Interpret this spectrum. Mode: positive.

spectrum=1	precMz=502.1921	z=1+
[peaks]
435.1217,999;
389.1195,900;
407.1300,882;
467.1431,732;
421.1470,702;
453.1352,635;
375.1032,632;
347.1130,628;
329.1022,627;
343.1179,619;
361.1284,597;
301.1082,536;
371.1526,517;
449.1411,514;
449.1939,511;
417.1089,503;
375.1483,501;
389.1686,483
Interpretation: Best ion formula, uncertain: C22H32NO12+. This ion alone may not settle the call. It comes off at 5.2 min.

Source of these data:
Source given for the study: environmental samples
Acquired on: Q Exactive
Preparation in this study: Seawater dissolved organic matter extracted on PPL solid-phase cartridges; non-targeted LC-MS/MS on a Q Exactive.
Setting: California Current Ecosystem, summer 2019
Extract: PPL solid-phase extraction
Material: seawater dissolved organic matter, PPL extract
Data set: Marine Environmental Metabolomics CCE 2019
